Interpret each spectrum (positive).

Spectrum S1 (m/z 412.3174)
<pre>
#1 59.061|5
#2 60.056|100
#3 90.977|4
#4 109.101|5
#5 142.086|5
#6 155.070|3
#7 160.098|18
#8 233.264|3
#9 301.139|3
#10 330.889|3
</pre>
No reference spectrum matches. Ranked ion formulas (unconfirmed): C22H42N3O4+ (58% of fragment height). Fragments with one fitting formula: 109.101 C8H13+. tR 356 s.

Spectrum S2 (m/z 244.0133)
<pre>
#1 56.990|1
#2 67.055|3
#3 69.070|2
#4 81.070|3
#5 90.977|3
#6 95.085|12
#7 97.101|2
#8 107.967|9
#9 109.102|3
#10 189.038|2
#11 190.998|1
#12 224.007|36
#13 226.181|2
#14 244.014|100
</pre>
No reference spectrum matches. Formula: undetermined. Mass differences fit HF to 224.007. Fragments with one fitting formula: 67.055 C5H7+. tR 350 s.

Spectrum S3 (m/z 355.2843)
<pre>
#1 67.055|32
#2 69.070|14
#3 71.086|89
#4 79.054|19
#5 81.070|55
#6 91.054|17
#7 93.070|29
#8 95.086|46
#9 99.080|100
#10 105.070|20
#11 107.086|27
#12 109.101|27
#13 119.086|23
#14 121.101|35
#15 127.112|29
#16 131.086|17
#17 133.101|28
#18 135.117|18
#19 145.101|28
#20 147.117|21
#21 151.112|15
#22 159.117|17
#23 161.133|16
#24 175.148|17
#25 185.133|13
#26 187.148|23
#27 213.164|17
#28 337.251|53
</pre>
A weak lead: MG 18:2, C21H38O4, [M+H]+. Estimated probability 0.56. tR 347 s.
Assigned peaks: m/z 187.148 C14H19+ | m/z 185.133 C14H17+ | m/z 175.148 C13H19+ | m/z 161.133 C12H17+ | m/z 159.117 C12H15+ | m/z 151.112 C10H15O+ | m/z 147.117 C11H15+ | m/z 145.101 C11H13+ | m/z 135.117 C10H15+ | m/z 133.101 C10H13+ | m/z 131.086 C10H11+ | m/z 127.112 C8H15O+ | m/z 121.101 C9H13+ | m/z 119.086 C9H11+ | m/z 109.101 C8H13+ | m/z 107.086 C8H11+ | m/z 105.070 C8H9+ | m/z 99.080 C6H11O+ | m/z 95.086 C7H11+ | m/z 93.070 C7H9+ | m/z 91.054 C7H7+ | m/z 81.070 C6H9+ | m/z 79.054 C6H7+ | m/z 71.086 C5H11+ | m/z 69.070 C5H9+ | m/z 67.055 C5H7+

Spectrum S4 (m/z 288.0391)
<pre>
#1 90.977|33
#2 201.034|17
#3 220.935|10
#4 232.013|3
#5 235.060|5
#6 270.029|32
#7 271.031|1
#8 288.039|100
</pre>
C13H10ClF3NO+; most likely C13H9ClF3NO as [M+H]+. No structure assigned. Estimated probability 0.74. tR 365 s.
Assigned peaks: m/z 288.039 precursor | m/z 270.029 C13H8ClF3N+ (loss of H2O) | m/z 235.060 C13H8F3N+• | m/z 232.013 C10H6ClF3N+ (loss of C3H4O)

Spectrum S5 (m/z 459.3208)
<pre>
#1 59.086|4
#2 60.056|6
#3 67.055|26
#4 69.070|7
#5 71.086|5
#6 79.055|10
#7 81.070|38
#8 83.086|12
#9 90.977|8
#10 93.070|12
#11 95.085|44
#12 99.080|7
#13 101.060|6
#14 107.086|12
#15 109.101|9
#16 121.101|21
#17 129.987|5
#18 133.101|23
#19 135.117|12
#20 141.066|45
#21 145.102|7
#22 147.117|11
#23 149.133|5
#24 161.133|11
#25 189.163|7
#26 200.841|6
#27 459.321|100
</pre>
Ion formula probably C27H43N2O4+. Estimated probability 0.57. tR 364 s.
Assigned peaks: m/z 459.321 precursor | m/z 189.163 C14H21+ | m/z 161.133 C12H17+ | m/z 149.133 C11H17+ | m/z 147.117 C11H15+ | m/z 145.102 C11H13+ | m/z 141.066 C6H9N2O2+ | m/z 135.117 C10H15+ | m/z 133.101 C10H13+ | m/z 121.101 C9H13+ | m/z 109.101 C8H13+ | m/z 107.086 C8H11+ | m/z 101.060 C5H9O2+ | m/z 99.080 C6H11O+ | m/z 95.085 C7H11+ | m/z 93.070 C7H9+ | m/z 83.086 C6H11+ | m/z 81.070 C6H9+ | m/z 79.055 C6H7+ | m/z 71.086 C5H11+ | m/z 69.070 C5H9+ | m/z 67.055 C5H7+ | m/z 59.086 C4H11+

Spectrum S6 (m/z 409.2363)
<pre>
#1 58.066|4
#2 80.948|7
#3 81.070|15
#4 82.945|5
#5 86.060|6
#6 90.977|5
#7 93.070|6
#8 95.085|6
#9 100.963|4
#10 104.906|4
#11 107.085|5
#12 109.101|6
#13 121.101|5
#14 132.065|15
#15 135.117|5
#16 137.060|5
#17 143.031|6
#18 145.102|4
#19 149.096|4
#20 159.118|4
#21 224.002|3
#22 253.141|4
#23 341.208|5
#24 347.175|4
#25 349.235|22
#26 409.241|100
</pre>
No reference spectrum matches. Formula: undetermined. Fragments with one fitting formula: 149.096 C10H13O+, 145.102 C11H13+, 135.117 C10H15+, 132.065 C5H10NO3+, 121.101 C9H13+, 109.101 C8H13+, 107.085 C8H11+, 95.085 C7H11+, 93.070 C7H9+, 86.060 C4H8NO+, 81.070 C6H9+, 58.066 C3H8N+. tR 360 s.

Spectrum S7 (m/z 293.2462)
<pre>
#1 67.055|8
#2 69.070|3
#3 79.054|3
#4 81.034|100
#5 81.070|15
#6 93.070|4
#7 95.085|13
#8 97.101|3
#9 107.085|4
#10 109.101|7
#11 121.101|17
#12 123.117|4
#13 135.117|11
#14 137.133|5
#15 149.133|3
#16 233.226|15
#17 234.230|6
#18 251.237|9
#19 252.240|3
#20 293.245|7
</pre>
[M+H]+ of C19H32O2; a weak lead is 1-(furan-2-yl)pentadecan-3-one, CCCCCCCCCCCCC(=O)CCc1ccco1 or something close to it. Estimated probability 0.61. tR 371 s.
Structure candidates for C19H32O2 [M+H]+, most likely first: 1-(furan-2-yl)pentadecan-3-one, CCCCCCCCCCCCC(=O)CCc1ccco1 61% | none of these 39%
Assigned peaks: m/z 293.245 precursor | m/z 251.237 C17H31O+ (loss of C2H2O) | m/z 233.226 C17H29+ (loss of C2H4O2) | m/z 137.133 C10H17+ | m/z 135.117 C10H15+ | m/z 123.117 C9H15+ | m/z 121.101 C9H13+ | m/z 109.101 C8H13+ | m/z 95.085 C7H11+ | m/z 81.070 C6H9+ | m/z 81.034 C5H5O+ | m/z 67.055 C5H7+

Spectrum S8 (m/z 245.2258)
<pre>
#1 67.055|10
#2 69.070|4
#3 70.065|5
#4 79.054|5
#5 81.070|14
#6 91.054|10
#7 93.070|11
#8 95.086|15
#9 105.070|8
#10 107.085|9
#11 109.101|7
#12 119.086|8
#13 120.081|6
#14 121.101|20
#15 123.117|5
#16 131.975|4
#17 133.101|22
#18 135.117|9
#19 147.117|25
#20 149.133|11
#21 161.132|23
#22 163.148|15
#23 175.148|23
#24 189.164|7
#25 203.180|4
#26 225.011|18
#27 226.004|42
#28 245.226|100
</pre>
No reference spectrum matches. Formula: undetermined. Mass differences fit C3H6 to 203.180, C4H8 to 189.164. Fragments with one fitting formula: 163.148 C12H19+, 161.132 C12H17+, 149.133 C11H17+, 147.117 C11H15+, 135.117 C10H15+, 133.101 C10H13+, 123.117 C9H15+, 121.101 C9H13+, 119.086 C9H11+, 109.101 C8H13+, 107.085 C8H11+, 105.070 C8H9+, 95.086 C7H11+, 93.070 C7H9+, 91.054 C7H7+, 81.070 C6H9+, 79.054 C6H7+, 69.070 C5H9+, 67.055 C5H7+. Possible markers: 91.054 (benzyl or tropylium). tR 348 s.

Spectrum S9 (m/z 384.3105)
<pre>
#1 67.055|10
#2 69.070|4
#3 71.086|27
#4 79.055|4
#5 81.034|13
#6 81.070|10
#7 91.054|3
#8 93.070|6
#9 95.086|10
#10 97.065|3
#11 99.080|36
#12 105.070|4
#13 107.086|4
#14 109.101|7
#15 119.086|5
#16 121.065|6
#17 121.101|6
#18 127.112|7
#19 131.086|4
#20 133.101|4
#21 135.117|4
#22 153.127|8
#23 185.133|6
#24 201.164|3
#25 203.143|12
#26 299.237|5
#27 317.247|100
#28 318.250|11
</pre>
Ion formula probably C22H42NO4+. Estimated probability 0.86. tR 355 s.
Assigned peaks: m/z 317.247 C21H33O2+ (loss of CH9NO2) | m/z 299.237 C21H31O+ (loss of CH11NO3) | m/z 203.143 C14H19O+ | m/z 185.133 C14H17+ | m/z 153.127 C10H17O+ | m/z 135.117 C10H15+ | m/z 131.086 C10H11+ | m/z 127.112 C8H15O+ | m/z 121.101 C9H13+ | m/z 121.065 C8H9O+ | m/z 119.086 C9H11+ | m/z 109.101 C8H13+ | m/z 107.086 C8H11+ | m/z 105.070 C8H9+ | m/z 99.080 C6H11O+ | m/z 95.086 C7H11+ | m/z 93.070 C7H9+ | m/z 81.070 C6H9+ | m/z 81.034 C5H5O+ | m/z 79.055 C6H7+ | m/z 71.086 C5H11+ | m/z 67.055 C5H7+

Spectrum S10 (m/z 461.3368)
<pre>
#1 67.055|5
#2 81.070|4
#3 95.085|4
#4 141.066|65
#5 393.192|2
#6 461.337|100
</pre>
Ion formula probably C27H45N2O4+. Estimated probability 0.51. tR 372 s.
Assigned peaks: m/z 461.337 precursor | m/z 141.066 C6H9N2O2+ | m/z 95.085 C7H11+ | m/z 81.070 C6H9+ | m/z 67.055 C5H7+

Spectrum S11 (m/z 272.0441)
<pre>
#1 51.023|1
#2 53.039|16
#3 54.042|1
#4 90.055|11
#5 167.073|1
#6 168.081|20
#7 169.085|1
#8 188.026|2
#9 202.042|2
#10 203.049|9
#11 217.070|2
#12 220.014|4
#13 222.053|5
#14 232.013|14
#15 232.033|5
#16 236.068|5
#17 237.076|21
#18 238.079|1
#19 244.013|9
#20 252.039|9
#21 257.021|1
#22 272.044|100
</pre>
C13H10ClF3N+; most likely C13H9ClF3N as [M+H]+. No structure assigned. Estimated probability 0.89. tR 349 s.
Assigned peaks: m/z 272.044 precursor | m/z 252.039 C13H9ClF2N+ (loss of HF) | m/z 244.013 C11H6ClF3N+ (loss of C2H4) | m/z 237.076 C13H10F3N+• | m/z 236.068 C13H9F3N+ (loss of HCl) | m/z 232.013 C10H6ClF3N+ (loss of C3H4) | m/z 222.053 C12H7F3N+ (loss of CH3Cl) | m/z 220.014 C9H6ClF3N+ (loss of C4H4) | m/z 203.049 C12H10ClN+• | m/z 202.042 C12H9ClN+ (loss of CHF3) | m/z 188.026 C11H7ClN+ (loss of C2H3F3) | m/z 168.081 C12H10N+ | m/z 53.039 C4H5+

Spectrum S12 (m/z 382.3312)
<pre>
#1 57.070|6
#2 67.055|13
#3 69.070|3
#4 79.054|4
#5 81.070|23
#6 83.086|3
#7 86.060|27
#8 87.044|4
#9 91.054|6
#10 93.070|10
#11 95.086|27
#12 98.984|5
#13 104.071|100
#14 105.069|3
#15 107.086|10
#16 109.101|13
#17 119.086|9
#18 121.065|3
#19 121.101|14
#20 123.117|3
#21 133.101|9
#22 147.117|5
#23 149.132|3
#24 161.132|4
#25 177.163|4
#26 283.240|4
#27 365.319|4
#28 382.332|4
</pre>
A weak lead: FA 20:1 amide of alanine, C23H43NO3, [M+H]+. Estimated probability 0.57. tR 363 s.
Assigned peaks: m/z 382.332 precursor | m/z 161.132 C12H17+ | m/z 147.117 C11H15+ | m/z 133.101 C10H13+ | m/z 121.101 C9H13+ | m/z 119.086 C9H11+ | m/z 109.101 C8H13+ | m/z 107.086 C8H11+ | m/z 104.071 C4H10NO2+ | m/z 95.086 C7H11+ | m/z 93.070 C7H9+ | m/z 91.054 C7H7+ | m/z 86.060 C4H8NO+ | m/z 81.070 C6H9+ | m/z 67.055 C5H7+ | m/z 57.070 C4H9+

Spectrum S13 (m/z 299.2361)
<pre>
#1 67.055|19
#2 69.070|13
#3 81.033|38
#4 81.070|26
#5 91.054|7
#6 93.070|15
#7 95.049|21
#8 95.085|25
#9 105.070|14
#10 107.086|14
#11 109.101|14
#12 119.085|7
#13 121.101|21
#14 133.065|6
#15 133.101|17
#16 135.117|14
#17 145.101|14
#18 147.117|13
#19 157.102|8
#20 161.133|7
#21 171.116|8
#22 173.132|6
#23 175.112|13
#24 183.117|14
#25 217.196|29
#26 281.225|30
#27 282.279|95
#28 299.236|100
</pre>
The ion is C21H31O+. Estimated probability 0.99. tR 360 s.
Assigned peaks: m/z 299.236 precursor | m/z 281.225 C21H29+ (loss of H2O) | m/z 217.196 C16H25+ (loss of C5H6O) | m/z 183.117 C14H15+ | m/z 175.112 C12H15O+ | m/z 173.132 C13H17+ | m/z 171.116 C13H15+ | m/z 161.133 C12H17+ | m/z 157.102 C12H13+ | m/z 147.117 C11H15+ | m/z 145.101 C11H13+ | m/z 135.117 C10H15+ | m/z 133.101 C10H13+ | m/z 133.065 C9H9O+ | m/z 121.101 C9H13+ | m/z 119.085 C9H11+ | m/z 109.101 C8H13+ | m/z 107.086 C8H11+ | m/z 105.070 C8H9+ | m/z 95.085 C7H11+ | m/z 95.049 C6H7O+ | m/z 93.070 C7H9+ | m/z 91.054 C7H7+ | m/z 81.070 C6H9+ | m/z 81.033 C5H5O+ | m/z 69.070 C5H9+ | m/z 67.055 C5H7+

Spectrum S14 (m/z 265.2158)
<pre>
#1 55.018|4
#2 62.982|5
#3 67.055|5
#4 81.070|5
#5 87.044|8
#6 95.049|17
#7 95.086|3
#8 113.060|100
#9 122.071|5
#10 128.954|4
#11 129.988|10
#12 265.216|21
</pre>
Ion formula probably C17H29O2+. This spectrum alone may not be enough to confirm it. Estimated probability 0.58. tR 365 s.
Assigned peaks: m/z 265.216 precursor | m/z 113.060 C6H9O2+ | m/z 95.049 C6H7O+ | m/z 87.044 C4H7O2+ | m/z 81.070 C6H9+ | m/z 67.055 C5H7+ | m/z 55.018 C3H3O+

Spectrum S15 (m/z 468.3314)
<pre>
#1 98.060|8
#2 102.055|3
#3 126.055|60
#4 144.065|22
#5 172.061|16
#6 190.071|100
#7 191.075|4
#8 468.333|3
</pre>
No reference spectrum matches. Formula: undetermined. Fragments with one fitting formula: 144.065 C6H10NO3+, 126.055 C6H8NO2+, 98.060 C5H8NO+. tR 368 s.

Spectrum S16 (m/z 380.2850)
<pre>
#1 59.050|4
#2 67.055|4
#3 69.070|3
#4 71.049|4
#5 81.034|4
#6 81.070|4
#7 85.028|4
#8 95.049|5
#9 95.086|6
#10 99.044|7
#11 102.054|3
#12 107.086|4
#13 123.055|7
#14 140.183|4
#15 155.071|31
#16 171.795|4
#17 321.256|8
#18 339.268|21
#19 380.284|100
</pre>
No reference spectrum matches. Formula: undetermined. Fragments with one fitting formula: 155.071 C8H11O3+, 123.055 C6H7N2O+, 107.086 C8H11+, 102.054 C4H8NO2+, 99.044 C5H7O2+, 95.086 C7H11+, 85.028 C4H5O2+, 81.070 C6H9+, 81.034 C5H5O+, 71.049 C4H7O+, 69.070 C5H9+, 67.055 C5H7+, 59.050 C3H7O+. tR 342 s.

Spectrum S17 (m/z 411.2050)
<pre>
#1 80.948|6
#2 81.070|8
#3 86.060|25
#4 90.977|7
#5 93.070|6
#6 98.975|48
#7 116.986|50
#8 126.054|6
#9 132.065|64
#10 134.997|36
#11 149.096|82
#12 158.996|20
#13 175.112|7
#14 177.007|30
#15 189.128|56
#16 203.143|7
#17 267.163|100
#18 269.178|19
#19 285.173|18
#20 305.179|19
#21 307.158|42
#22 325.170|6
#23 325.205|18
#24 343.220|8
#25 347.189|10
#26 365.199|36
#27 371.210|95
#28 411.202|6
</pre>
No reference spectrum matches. Ranked ion formulas (unconfirmed): C19H31N4O4S+ (98% of fragment height). Mass differences fit CH2O2 to 365.199, C3H2O3 to 325.205. Fragments with one fitting formula: 149.096 C10H13O+, 132.065 C5H10NO3+, 93.070 C7H9+, 86.060 C4H8NO+, 81.070 C6H9+. tR 369 s.

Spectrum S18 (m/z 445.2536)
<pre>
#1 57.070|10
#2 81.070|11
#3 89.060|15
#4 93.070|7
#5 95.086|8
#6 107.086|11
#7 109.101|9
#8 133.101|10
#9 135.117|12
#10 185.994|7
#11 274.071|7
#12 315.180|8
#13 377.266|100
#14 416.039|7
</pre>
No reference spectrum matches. Ranked ion formulas (unconfirmed): C21H37N2O8+ (89% of fragment height). Fragments with one fitting formula: 135.117 C10H15+, 133.101 C10H13+, 109.101 C8H13+, 107.086 C8H11+, 95.086 C7H11+, 93.070 C7H9+, 89.060 C4H9O2+, 81.070 C6H9+, 57.070 C4H9+. tR 350 s.

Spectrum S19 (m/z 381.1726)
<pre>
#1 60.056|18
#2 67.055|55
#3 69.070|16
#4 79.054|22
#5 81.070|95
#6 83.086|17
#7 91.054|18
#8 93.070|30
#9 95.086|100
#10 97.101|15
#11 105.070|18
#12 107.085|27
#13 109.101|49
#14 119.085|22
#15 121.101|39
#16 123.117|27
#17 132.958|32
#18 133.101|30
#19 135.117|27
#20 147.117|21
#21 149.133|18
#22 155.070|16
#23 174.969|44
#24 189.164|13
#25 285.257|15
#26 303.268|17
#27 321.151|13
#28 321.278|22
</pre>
Ion formula probably C20H29O5S+. Estimated probability 0.61. tR 369 s.
Assigned peaks: m/z 321.151 C18H25O3S+ (loss of C2H4O2) | m/z 189.164 C14H21+ | m/z 174.969 C5H3O5S+ | m/z 155.070 C8H11O3+ | m/z 149.133 C11H17+ | m/z 147.117 C11H15+ | m/z 135.117 C10H15+ | m/z 133.101 C10H13+ | m/z 132.958 C3HO4S+ | m/z 123.117 C9H15+ | m/z 121.101 C9H13+ | m/z 119.085 C9H11+ | m/z 109.101 C8H13+ | m/z 107.085 C8H11+ | m/z 105.070 C8H9+ | m/z 97.101 C7H13+ | m/z 95.086 C7H11+ | m/z 93.070 C7H9+ | m/z 91.054 C7H7+ | m/z 83.086 C6H11+ | m/z 81.070 C6H9+ | m/z 79.054 C6H7+ | m/z 69.070 C5H9+ | m/z 67.055 C5H7+

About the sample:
Organism: Homo sapiens
Acquired on: Q Exactive
Preparation in this study: Fecal samples (200 mg in 1 ml) extracted and analysed by C18 reversed-phase UHPLC on a Thermo Q Exactive in positive mode.
Treatment: stored dry (no buffer)
Method: C18 RP UHPLC positive, Q Exactive
Material: stool
Dataset: Neurogerm Core buffer-stored samples.
